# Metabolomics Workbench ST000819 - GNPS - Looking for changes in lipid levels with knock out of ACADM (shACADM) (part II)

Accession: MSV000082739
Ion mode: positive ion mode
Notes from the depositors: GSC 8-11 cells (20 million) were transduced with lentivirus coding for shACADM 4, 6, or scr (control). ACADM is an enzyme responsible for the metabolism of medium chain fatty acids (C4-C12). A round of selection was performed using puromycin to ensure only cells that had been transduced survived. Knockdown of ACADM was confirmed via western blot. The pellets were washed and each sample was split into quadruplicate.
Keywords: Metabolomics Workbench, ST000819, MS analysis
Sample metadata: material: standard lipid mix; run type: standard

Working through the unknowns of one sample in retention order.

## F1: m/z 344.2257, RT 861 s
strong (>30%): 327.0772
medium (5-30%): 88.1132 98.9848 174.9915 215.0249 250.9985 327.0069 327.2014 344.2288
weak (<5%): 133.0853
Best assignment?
Tentative composition C14H34NO8+. The call may need more than this one scan. Much of the strong signal is not assigned to this ion.

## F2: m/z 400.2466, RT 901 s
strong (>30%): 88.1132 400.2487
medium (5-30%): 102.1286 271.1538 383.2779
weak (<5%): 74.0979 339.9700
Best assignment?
By mass alone: 102.1286 C6H16N+, 88.1132 C5H14N+. No confident formula. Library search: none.

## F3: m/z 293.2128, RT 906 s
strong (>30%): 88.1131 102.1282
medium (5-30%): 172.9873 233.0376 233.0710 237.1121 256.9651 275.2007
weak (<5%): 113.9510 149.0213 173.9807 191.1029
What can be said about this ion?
Precursor loses H2O to 275.2007. By mass alone: 102.1282 C6H16N+, 88.1131 C5H14N+. No confident formula. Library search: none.

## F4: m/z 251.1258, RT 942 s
strong (>30%): 149.0230 [C8H5O3+] 251.1265 [precursor]
medium (5-30%): 121.0288 [C7H5O2+] 134.1432 149.0591 [C9H9O2+] 177.0531 [C10H9O3+ (C4H10O lost)] 205.1211 [C13H17O2+ (CH2O2 lost)] 233.1166 [C14H17O3+ (H2O lost)] 233.1883
weak (<5%): 107.9668 191.0244
Annotation?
Tentative composition C14H19O4+. The call may need more than this one scan. Estimated probability 0.61.

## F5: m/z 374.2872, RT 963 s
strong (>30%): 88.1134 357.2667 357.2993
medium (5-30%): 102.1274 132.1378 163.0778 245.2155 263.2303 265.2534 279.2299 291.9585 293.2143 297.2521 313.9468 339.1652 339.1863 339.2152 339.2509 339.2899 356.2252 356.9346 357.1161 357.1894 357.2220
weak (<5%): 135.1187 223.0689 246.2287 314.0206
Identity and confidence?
Precursor loses H2O + NH3 to 339.2509. By mass alone: 132.1378 C7H18NO+, 102.1274 C6H16N+. No confident formula. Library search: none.

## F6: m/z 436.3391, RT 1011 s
strong (>30%): 149.0230 [C8H5O3+] 419.3130 [C26H43O4+ (NH3 lost)] 436.3414 [precursor]
medium (5-30%): 88.1124 305.1605 391.2828 [C24H39O4+ (C2H7N lost)] 419.2221
weak (<5%): 71.0869 85.1023 [C6H13+] 102.1292 127.1491 [C9H19+] 167.0326 [C8H7O4+] 263.0519 271.9763 275.1631 293.1776 319.2221 353.2108 375.9774 376.0120 376.0709 376.1964 383.3359 401.2223 401.2882 401.3411 419.3534 419.3747
Best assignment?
Tentative composition C26H46NO4+. Another ion of the same compound would help confirm this. Estimated probability 0.67.

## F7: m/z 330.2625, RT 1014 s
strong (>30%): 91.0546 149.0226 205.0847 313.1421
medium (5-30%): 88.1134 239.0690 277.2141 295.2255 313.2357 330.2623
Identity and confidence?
Tentative composition C18H36NO4+. A better scan would help confirm this.

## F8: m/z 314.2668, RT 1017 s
strong (>30%): 279.2311 [C18H31O2+ (H2O + NH3 lost)] 297.2419 [C18H33O3+ (NH3 lost)] 314.2701 [precursor]
medium (5-30%): 81.0719 88.1133 91.0553 [C7H7+] 95.0864 [C7H11+] 121.1008 [C9H13+] 135.0809 [C9H11O+] 149.0231 150.0265 219.2110 [C16H27+ (C2H9NO3 lost)] 233.2258 [C17H29+ (CH7NO3 lost)] 243.2092 [C18H27+ (H9NO3 lost)] 261.2209 [C18H29O+ (2 H2O + NH3 lost)] 297.1626 297.2050
weak (<5%): 92.0594 93.0710 [C7H9+] 107.0863 [C8H11+] 131.0853 [C10H11+] 135.1160 [C10H15+] 149.0950 [C10H13O+] 153.0902 [C9H13O2+]
What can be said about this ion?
Likely formula C18H32O3 ([M+NH4]+, ion C18H36NO3+). Estimated probability 0.85.

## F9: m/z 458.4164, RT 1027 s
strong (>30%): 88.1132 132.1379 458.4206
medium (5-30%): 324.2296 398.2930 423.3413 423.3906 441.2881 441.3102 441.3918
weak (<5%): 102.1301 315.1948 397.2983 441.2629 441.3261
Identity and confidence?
Precursor loses NH3 to 441.3918. By mass alone: 132.1379 C7H18NO+, 88.1132 C5H14N+. Ranked ion formulas (unconfirmed): C27H56NO4+ 0.47. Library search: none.

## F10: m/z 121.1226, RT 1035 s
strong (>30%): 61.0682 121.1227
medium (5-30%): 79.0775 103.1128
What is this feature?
Tentative composition C6H17O2+. Much of the strong signal is not assigned to this ion.

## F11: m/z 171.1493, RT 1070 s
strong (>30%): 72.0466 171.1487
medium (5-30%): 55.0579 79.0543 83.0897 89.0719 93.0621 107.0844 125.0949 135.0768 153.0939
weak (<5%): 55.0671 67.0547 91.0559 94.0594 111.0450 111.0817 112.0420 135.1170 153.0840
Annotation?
Tentative composition C9H19N2O+.

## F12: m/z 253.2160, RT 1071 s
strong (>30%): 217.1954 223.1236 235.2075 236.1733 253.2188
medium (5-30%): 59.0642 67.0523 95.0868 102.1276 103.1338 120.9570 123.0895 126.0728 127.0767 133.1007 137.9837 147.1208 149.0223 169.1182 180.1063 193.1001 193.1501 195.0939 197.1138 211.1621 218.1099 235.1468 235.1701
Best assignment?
Tentative composition C16H29O2+.

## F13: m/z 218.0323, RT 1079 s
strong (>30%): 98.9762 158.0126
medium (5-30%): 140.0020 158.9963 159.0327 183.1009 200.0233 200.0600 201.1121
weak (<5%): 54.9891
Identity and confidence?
Probably not a sample metabolite as such: calcium adduct ion, CaC6H12NO5+. Estimated probability 0.62.

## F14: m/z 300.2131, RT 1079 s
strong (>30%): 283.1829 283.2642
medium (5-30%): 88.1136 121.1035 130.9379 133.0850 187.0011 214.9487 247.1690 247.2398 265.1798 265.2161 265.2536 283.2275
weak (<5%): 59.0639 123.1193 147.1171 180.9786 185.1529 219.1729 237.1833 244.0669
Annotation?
Tentative composition C16H30NO4+.

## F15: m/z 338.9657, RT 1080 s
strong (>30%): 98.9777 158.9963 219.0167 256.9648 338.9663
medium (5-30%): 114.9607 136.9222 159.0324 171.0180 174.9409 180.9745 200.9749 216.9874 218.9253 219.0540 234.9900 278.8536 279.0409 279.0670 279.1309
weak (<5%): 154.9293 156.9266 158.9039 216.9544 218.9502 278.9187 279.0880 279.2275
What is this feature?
Reads as inorganic or metal-containing ion. Estimated probability 0.80.

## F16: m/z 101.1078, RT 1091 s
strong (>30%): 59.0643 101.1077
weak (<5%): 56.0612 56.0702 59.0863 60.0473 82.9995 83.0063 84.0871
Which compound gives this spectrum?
Tentative composition C5H13N2+. Possibly formed in the source.

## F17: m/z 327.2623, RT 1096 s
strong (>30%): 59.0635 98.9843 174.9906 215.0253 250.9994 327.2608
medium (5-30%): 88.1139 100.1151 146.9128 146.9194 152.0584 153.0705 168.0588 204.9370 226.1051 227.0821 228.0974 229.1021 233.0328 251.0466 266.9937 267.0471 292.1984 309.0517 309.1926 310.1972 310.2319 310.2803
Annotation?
Tentative composition C18H35N2O3+. Another ion of the same compound would help confirm this.

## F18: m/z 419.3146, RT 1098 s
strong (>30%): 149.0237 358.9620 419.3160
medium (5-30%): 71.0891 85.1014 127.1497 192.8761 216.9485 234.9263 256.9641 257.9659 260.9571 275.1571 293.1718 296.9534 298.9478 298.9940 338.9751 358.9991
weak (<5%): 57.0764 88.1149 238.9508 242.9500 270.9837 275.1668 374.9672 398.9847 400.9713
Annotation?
Likely formula C26H42O4 ([M+H]+, ion C26H43O4+). Much of the strong signal is not assigned to this ion.
